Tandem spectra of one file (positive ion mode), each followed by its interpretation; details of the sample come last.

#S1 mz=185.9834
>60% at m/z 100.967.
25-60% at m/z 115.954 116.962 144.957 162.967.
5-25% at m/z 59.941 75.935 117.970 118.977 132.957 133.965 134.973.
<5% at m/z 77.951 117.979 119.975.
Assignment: Reads as inorganic or metal-containing ion. (p = 0.80). Observed at 55 s.

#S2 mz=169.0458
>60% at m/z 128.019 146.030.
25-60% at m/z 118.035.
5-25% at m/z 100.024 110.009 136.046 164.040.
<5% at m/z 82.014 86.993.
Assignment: Reads as magnesium adduct ion (MgC5H9N2O3+). (p = 0.85). Observed at 55 s.

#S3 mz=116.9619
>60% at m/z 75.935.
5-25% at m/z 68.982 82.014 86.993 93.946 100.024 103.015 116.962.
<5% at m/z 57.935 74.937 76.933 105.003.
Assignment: Reads as inorganic or metal-containing ion. (p = 0.80). Observed at 55 s.

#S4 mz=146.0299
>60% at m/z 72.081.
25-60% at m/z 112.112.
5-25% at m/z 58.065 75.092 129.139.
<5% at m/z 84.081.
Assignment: No confident formula. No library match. Observed at 55 s.

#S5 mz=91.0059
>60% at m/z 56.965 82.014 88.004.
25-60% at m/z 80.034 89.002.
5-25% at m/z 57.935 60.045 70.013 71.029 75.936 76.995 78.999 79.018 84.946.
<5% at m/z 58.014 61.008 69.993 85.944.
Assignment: No confident formula. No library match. Observed at 55 s.

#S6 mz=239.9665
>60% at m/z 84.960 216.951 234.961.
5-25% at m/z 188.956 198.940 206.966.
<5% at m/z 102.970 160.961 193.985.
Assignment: Reads as inorganic or metal-containing ion. (p = 0.80). Observed at 55 s.

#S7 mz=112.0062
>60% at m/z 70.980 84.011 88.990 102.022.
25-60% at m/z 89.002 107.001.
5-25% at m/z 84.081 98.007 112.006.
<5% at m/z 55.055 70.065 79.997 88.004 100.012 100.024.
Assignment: Reads as calcium adduct ion (CaC3H6NO+). (p = 0.65). Observed at 55 s.

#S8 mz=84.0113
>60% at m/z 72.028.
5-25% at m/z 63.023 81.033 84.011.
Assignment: No confident formula. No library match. Observed at 56 s.

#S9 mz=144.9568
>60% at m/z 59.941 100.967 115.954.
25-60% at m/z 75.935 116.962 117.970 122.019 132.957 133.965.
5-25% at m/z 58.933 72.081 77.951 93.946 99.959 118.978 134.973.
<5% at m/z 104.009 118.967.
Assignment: Reads as inorganic or metal-containing ion. (p = 0.80). Observed at 56 s.

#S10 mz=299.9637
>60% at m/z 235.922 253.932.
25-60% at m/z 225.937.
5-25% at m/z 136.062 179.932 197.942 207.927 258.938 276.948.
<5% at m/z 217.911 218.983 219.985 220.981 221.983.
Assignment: Reads as inorganic or metal-containing ion. (p = 0.80). Observed at 56 s.

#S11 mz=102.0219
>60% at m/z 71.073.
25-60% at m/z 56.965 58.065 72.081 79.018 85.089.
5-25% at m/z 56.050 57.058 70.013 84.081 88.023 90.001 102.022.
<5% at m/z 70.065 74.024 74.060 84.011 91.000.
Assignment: Precursor loses C2H7N to 56.965. No confident formula. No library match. Observed at 56 s.

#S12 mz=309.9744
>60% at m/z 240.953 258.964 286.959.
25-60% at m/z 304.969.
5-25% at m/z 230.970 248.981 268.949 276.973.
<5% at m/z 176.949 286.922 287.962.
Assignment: Reads as inorganic or metal-containing ion. (p = 0.80). Observed at 56 s.

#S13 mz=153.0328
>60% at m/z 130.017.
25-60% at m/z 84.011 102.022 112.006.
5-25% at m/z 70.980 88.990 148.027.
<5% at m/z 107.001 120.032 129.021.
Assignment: Reads as magnesium adduct ion (MgC5H9N2S+). (p = 0.64). Observed at 56 s.

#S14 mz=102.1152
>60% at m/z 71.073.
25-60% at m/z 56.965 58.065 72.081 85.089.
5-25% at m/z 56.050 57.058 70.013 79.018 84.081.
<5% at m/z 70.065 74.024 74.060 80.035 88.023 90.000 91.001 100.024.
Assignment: Precursor loses NH3 to 85.089, CH5N to 71.073, C2H7N to 57.058. By mass alone: 72.081 C4H10N+, 58.065 C3H8N+. No confident formula. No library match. Observed at 57 s.

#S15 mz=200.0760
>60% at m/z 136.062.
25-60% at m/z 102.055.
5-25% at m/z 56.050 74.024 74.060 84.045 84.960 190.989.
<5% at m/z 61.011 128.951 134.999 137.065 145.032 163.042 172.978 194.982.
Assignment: By mass alone: 136.062 C5H6N5+, 102.055 C4H8NO2+, 84.045 C4H6NO+, 74.060 C3H8NO+, 74.024 C2H4NO2+, 56.050 C3H6N+. No confident formula. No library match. Observed at 57 s.

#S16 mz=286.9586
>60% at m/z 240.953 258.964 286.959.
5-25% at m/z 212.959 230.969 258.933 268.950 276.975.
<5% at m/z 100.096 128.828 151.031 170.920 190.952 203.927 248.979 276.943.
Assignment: Reads as inorganic or metal-containing ion. (p = 0.80). Observed at 57 s.

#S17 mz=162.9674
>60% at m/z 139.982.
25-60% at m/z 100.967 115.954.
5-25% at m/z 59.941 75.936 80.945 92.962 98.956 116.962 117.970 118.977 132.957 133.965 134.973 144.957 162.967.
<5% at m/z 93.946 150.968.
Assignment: Reads as inorganic or metal-containing ion. (p = 0.80). Observed at 57 s.

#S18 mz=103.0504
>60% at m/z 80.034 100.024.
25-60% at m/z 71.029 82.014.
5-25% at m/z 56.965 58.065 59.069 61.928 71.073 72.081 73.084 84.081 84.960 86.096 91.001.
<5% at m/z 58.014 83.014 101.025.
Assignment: Tentative composition C3H7N2O2+. This spectrum alone may not be enough to confirm it. Much of the strong signal is not assigned to this ion. Observed at 58 s.

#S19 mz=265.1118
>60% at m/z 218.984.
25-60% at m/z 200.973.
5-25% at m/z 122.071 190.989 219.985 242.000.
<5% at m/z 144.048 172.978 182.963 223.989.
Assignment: Composition C12H17N4OS+; not identified further. Much of the strong signal is not assigned to this ion. Observed at 58 s.

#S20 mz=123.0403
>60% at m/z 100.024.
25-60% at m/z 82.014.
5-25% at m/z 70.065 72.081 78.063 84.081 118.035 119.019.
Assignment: Reads as magnesium adduct ion (MgC4H7N2O+). (p = 0.86). Observed at 59 s.

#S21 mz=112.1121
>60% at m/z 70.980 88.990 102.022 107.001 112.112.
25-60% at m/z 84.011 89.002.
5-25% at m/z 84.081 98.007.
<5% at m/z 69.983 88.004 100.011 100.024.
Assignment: Composition C7H14N+; not identified further. This ion alone may not settle the call. Much of the strong signal is not assigned to this ion. Observed at 59 s.

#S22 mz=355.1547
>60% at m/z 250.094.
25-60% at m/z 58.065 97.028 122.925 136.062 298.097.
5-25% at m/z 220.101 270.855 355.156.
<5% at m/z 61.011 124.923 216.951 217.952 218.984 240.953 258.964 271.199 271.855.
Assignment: [M]+ of C14H23N6O3S, probably S-Adenosylmethioninamine, C[S+](CCCN)CC1OC(n2cnc3c(N)ncnc32)C(O)C1O. Class: 5'-deoxyribonucleosides. (p = 0.81). Observed at 59 s.
Assigned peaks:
- m/z 355.156 C14H23N6O3S+ (precursor)
- m/z 298.097 C11H16N5O3S+ loss of C3H7N
- m/z 250.094 C10H12N5O3+ from *CC1OC(n2cnc3c(N)ncnc32)C(O)C1O
- m/z 220.101 C9H18NO3S+
- m/z 136.062 C5H6N5+ protonated adenine
- m/z 97.028 C5H5O2+
- m/z 58.065 C3H8N+
Structure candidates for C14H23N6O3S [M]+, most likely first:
- S-Adenosylmethioninamine, C[S+](CCCN)CC1OC(n2cnc3c(N)ncnc32)C(O)C1O: 0.81
- none of these: 0.19

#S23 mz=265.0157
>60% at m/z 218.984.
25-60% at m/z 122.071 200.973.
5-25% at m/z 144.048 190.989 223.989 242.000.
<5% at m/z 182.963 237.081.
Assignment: Reads as metal adduct ion. (p = 0.66). Observed at 59 s.

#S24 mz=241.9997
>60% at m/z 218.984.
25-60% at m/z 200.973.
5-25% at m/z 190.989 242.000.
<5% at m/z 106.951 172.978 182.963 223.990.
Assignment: Reads as inorganic or metal-containing ion. (p = 0.80). Observed at 59 s.

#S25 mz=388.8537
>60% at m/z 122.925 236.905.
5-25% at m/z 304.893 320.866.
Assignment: Reads as inorganic or metal-containing ion. (p = 0.80). Observed at 60 s.

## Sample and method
Acquired on: Q Exactive HF
Study design: Study of how the MYC co-factor Host Cell Factor-1 contributes to MYC-driven gene expression in a B cell lymphoma model using loss and gain of function.
Preparation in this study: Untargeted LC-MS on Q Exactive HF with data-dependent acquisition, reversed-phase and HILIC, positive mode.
Method: reversed-phase LC, positive mode, DDA
Run type: pooled QC
Title: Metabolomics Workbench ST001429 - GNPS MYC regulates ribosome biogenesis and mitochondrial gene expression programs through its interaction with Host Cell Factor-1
